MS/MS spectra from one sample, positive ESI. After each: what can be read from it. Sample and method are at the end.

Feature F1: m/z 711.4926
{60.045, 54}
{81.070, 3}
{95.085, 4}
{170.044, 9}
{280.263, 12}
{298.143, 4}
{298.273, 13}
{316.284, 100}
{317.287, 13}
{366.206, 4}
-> Low-mass fragments fit 170.044 C7H8NO4+, 60.045 C2H6NO+. Formula candidates: C42H67N2O7+, score 0.31. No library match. Retention 5.7 min.

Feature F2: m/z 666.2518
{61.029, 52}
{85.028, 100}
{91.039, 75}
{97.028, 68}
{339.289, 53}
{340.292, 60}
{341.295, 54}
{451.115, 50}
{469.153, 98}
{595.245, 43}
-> Low-mass fragments fit 97.028 C5H5O2+, 91.039 C3H7O3+, 85.028 C4H5O2+, 61.029 C2H5O2+. No formula scored well. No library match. Retention 6.4 min.

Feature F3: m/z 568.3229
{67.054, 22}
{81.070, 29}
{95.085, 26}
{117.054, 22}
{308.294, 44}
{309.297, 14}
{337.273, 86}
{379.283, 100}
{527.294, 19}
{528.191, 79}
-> Low-mass fragments fit 117.054 C5H9O3+, 95.085 C7H11+, 81.070 C6H9+, 67.054 C5H7+. No formula scored well. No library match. Retention 6.6 min.

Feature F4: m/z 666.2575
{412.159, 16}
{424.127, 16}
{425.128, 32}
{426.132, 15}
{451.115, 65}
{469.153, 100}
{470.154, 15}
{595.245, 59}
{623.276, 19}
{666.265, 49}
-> No formula scored well. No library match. Retention 6.8 min.

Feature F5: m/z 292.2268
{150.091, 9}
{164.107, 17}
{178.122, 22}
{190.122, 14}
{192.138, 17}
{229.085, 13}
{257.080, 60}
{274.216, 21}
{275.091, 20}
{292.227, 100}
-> Ion formula probably C18H30NO2+. Confidence 0.76. Retention 6.9 min.
Assigned peaks: 150.091 = C9H12NO+; 164.107 = C10H14NO+; 178.122 = C11H16NO+; 190.122 = C12H16NO+; 192.138 = C12H18NO+; 274.216 = C18H28NO+; 292.227 = C18H30NO2+ precursor

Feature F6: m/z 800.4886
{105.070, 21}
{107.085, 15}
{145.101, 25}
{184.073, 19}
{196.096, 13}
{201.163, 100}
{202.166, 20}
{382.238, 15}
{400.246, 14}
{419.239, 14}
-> Low-mass fragments fit 145.101 C11H13+, 107.085 C8H11+, 105.070 C8H9+. No formula scored well. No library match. Retention 7.4 min.

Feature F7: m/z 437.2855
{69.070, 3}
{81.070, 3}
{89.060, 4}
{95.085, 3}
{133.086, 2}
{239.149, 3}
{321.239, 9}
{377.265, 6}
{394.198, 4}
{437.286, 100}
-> Ion C23H42NaO6+, likely [M+Na]+ of C23H42O6; structure open. This scan alone may not settle the call. Confidence 0.87. Retention 7.6 min.
Assigned peaks: 69.070 = C5H9+; 81.070 = C6H9+; 95.085 = C7H11+; 239.149 = C10H23O6+; 321.239 = C18H34NaO3+; 377.265 = C21H38NaO4+; 437.286 = C23H42NaO6+ precursor

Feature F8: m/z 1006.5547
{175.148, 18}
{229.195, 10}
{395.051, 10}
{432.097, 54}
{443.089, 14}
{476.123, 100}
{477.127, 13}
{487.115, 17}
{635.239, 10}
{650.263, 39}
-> Ion formula probably C49H84NO20+. Confidence 0.59. Retention 8.1 min.
Assigned peaks: 175.148 = C13H19+; 229.195 = C17H25+; 432.097 = C13H22NO15+; 443.089 = C14H21NO15+•; 476.123 = C15H26NO16+; 487.115 = C13H27O19+; 635.239 = C24H43O19+; 650.263 = C28H44NO16+

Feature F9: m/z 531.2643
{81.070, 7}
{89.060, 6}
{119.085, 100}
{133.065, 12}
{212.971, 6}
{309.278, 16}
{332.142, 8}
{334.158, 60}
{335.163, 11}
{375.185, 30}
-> Low-mass fragments fit 119.085 C9H11+, 89.060 C4H9O2+, 81.070 C6H9+. No formula scored well. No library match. Retention 8.2 min.

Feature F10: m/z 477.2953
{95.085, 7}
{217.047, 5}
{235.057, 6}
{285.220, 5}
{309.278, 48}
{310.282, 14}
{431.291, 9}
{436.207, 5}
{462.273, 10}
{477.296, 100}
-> Ion formula probably C29H42NaO4+. This ion alone may not settle the call. Confidence 0.67. Retention 8.6 min.
Assigned peaks: 95.085 = C7H11+; 217.047 = C10H10NaO4+; 285.220 = C20H29O+; 309.278 = C20H37O2+; 431.291 = C28H40NaO2+; 462.273 = C28H39NaO4+•; 477.296 = C29H42NaO4+ precursor

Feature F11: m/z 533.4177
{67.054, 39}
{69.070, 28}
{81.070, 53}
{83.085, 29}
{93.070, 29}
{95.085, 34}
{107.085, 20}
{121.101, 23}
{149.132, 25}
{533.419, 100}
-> Ion formula probably C33H57O5+. Retention 9.0 min.
Assigned peaks: 67.054 = C5H7+; 69.070 = C5H9+; 81.070 = C6H9+; 83.085 = C6H11+; 93.070 = C7H9+; 95.085 = C7H11+; 107.085 = C8H11+; 121.101 = C9H13+; 149.132 = C11H17+; 533.419 = C33H57O5+ precursor

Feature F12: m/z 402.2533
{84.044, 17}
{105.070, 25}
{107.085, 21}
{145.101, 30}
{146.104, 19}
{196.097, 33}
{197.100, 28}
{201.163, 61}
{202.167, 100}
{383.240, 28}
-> Low-mass fragments fit 145.101 C11H13+, 107.085 C8H11+, 105.070 C8H9+, 84.044 C4H6NO+. Often a marker: 84.044 (glutamate or glutamine fragment); isomers are possible. No formula scored well. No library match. Retention 9.9 min.

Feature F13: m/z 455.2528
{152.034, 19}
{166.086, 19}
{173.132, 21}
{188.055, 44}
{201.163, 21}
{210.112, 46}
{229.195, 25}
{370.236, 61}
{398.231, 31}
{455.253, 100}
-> Formula candidates: C26H35N2O5+, score 0.69. Under C26H35N2O5+: fragments: 398.231 C24H32NO4+, 370.236 C23H32NO3+, 229.195 C17H25+, 210.112 C11H16NO3+, 201.163 C15H21+, 188.055 C7H10NO5+, 173.132 C13H17+, 166.086 C9H12NO2+, 152.034 C7H6NO3+. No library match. Retention 10.6 min.

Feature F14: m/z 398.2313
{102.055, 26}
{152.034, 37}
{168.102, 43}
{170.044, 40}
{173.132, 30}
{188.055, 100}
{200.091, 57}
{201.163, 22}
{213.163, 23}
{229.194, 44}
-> Ion formula probably C24H32NO4+. Confidence 0.70. Retention 10.8 min.
Assigned peaks: 102.055 = C4H8NO2+; 152.034 = C7H6NO3+; 168.102 = C9H14NO2+; 170.044 = C7H8NO4+; 173.132 = C13H17+; 200.091 = C9H14NO4+; 201.163 = C15H21+; 213.163 = C16H21+; 229.194 = C17H25+
Ranked candidates for C24H31NO4 [M+H]+: CC=CC=CC1C=CC2CC(C)C=CC2C1(C)C(O)=C1C(=O)NC(C(C)O)C1=O (in silico), p=12%; Altercrasin E, CC=CC1C=C2C=CC3CC(C)CCC3C2(C)C(=O)C12C(=O)NC(C(C)O)C2=O, p=4%; other, p=84%

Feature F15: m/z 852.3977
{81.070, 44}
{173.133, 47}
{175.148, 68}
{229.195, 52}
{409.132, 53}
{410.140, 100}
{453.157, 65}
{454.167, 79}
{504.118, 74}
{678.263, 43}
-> Low-mass fragments fit 173.133 C13H17+, 81.070 C6H9+. No formula scored well. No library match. Retention 10.9 min.

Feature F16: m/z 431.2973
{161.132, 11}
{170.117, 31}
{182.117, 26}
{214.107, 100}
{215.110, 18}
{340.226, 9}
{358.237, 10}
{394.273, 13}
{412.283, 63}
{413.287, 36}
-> [M+H]+ of C26H39NO4; best candidate, uncertain: CCC(C)c1c(O)c(C(=O)C2C3C(C)CC(C)CC3C=CC2C2(C)OC2C)c(O)n1C. The selected precursor is its M+1 isotope peak. Confidence 0.61. Retention 11.4 min.

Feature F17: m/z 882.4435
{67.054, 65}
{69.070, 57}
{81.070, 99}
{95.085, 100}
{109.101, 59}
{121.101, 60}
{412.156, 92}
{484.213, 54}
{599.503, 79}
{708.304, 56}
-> Low-mass fragments fit 121.101 C9H13+, 109.101 C8H13+, 95.085 C7H11+, 81.070 C6H9+, 69.070 C5H9+, 67.054 C5H7+. No formula scored well. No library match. Retention 11.7 min.

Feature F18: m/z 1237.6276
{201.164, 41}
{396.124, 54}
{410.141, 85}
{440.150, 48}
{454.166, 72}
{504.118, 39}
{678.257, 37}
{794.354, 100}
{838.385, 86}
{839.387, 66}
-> No formula scored well. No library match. Retention 11.9 min.

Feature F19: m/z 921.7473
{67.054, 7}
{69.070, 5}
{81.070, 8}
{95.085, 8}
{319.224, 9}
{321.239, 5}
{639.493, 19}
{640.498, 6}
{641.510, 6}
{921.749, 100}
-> Ion C57H102NaO7+, likely [M+Na]+ of C57H102O7; structure open. Confidence 0.95. Retention 12.0 min.
Assigned peaks: 67.054 = C5H7+; 69.070 = C5H9+; 81.070 = C6H9+; 95.085 = C7H11+; 319.224 = C18H32NaO3+; 321.239 = C18H34NaO3+; 639.493 = C39H68NaO5+; 641.510 = C39H70NaO5+; 921.749 = C57H102NaO7+ precursor

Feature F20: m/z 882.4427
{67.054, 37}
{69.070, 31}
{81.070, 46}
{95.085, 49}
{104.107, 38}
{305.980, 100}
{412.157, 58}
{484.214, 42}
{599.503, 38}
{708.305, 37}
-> Low-mass fragments fit 104.107 C5H14NO+, 95.085 C7H11+, 81.070 C6H9+, 69.070 C5H9+, 67.054 C5H7+. Often a marker: 104.107 (choline); isomers are possible. No formula scored well. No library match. Retention 12.0 min.

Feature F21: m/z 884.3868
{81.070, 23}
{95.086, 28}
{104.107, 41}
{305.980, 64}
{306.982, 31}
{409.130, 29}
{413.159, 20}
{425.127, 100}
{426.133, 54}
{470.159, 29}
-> Low-mass fragments fit 104.107 C5H14NO+, 95.086 C7H11+, 81.070 C6H9+. Often a marker: 104.107 (choline); isomers are possible. No formula scored well. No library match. Retention 12.0 min.

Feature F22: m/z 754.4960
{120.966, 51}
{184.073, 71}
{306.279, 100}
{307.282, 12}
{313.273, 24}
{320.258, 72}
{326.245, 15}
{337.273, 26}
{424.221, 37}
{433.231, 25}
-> No formula scored well. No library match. Retention 12.0 min.

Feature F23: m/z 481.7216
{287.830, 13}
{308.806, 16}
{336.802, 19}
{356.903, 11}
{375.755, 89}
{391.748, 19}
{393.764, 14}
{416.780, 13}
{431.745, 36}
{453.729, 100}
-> Reads as inorganic or metal-containing ion. Confidence 0.80. Retention 12.4 min.

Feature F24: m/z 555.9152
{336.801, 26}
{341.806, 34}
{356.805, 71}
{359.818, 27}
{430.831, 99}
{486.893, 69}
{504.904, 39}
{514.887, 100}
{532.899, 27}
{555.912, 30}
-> Reads as inorganic or metal-containing ion. Confidence 0.80. Retention 12.4 min.

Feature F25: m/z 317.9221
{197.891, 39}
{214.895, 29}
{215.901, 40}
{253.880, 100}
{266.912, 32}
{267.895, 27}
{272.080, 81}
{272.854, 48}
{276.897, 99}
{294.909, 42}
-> Reads as inorganic or metal-containing ion. Confidence 0.80. Retention 12.5 min.

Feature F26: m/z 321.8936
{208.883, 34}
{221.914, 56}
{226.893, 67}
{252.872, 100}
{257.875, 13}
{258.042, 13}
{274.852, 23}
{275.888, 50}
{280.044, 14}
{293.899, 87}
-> Reads as inorganic or metal-containing ion. Confidence 0.80. Retention 12.5 min.

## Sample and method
Source: Alternaria
Acquired on: Q Exactive
Time: 3 weeks
Method: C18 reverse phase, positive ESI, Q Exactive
Material: fungal culture extract
Extract: ethyl acetate
Title: Chemical and Genetic Fungal Diversity
MassIVE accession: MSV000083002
